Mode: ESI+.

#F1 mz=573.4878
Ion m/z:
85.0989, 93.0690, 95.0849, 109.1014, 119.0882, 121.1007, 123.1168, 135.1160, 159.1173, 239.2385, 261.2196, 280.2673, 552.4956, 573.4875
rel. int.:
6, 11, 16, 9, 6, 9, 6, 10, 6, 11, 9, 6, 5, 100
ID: Ion formula probably C37H65O4+. tR 10.4 min.

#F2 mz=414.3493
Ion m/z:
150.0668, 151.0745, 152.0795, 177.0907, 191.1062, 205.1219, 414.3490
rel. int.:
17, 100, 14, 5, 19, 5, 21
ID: Candidate ion formulas, none certain: C24H49NO2P+ 0.13. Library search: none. tR 10.5 min.

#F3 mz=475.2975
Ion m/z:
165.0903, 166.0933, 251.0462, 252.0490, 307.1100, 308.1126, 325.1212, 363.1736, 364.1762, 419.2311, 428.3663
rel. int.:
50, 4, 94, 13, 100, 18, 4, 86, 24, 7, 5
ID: Ion formula probably C28H44O4P+. This spectrum alone may not be enough to confirm it. tR 10.5 min.

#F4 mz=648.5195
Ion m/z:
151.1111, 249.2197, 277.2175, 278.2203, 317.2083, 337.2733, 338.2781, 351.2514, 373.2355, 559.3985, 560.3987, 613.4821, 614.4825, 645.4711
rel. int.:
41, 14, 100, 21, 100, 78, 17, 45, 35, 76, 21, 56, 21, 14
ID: Ion C39H70NO6+, likely [M+NH4]+ of C39H66O6; structure open. tR 10.6 min.
Peaks: 151.1111 C10H15O+ | 249.2197 C17H29O+ | 317.2083 C20H29O3+ | 337.2733 C21H37O3+ | 351.2514 C21H35O4+ | 613.4821 C39H65O5+ loss of H2O + NH3

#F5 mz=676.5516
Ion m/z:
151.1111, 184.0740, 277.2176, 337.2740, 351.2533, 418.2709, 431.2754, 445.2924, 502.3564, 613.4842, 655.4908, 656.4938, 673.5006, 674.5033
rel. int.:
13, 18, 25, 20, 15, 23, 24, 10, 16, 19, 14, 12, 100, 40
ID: Ion formula probably C41H74NO6+. Some main peaks are unassigned, so the spectrum may be mixed. tR 10.6 min.

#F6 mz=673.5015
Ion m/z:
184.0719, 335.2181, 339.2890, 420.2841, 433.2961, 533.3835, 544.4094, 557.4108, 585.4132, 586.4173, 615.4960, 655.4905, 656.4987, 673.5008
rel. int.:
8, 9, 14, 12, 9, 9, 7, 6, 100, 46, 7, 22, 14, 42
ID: Ion formula probably C39H70NaO7+. tR 10.7 min.
Peaks: 339.2890 C21H39O3+ | 533.3835 C32H53O6+ | 585.4132 C34H58NaO6+ loss of C5H12O | 655.4905 C39H68NaO6+ loss of H2O | 656.4987 C39H69NaO6+• | 673.5008 precursor
Candidates for C39H70O7 [M+Na]+, with the chance of each: CCCCCCCCC1OC1CCCCCCCC(=O)OCCCOC(=O)CCCCCCCC1OC1CC1OC1CCCCC (8%) | other (92%)

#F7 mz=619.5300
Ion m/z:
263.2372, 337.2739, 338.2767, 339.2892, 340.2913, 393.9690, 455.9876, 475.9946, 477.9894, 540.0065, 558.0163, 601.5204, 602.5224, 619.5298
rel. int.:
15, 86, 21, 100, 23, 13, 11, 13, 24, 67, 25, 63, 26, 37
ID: Ion C39H71O5+, likely [M+H]+ of C39H70O5; structure open. tR 10.7 min.

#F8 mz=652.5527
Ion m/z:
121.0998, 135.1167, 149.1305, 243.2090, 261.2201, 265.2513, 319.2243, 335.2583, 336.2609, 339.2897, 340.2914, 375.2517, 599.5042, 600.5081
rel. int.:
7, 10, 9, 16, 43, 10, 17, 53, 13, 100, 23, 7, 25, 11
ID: Ion formula probably C39H74NO6+. tR 10.8 min.
Peaks: 121.0998 C9H13+ | 135.1167 C10H15+ | 243.2090 C18H27+ | 261.2201 C18H29O+ | 265.2513 C18H33O+ | 319.2243 C20H31O3+

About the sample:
Source given for the study: food metagenome
Acquired on: maXis
Preparation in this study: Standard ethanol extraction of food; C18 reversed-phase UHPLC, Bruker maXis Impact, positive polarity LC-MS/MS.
Extract: ethanol
Method: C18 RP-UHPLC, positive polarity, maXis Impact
Material: food
Title: GFOP - Food - Plate9 complex
Repository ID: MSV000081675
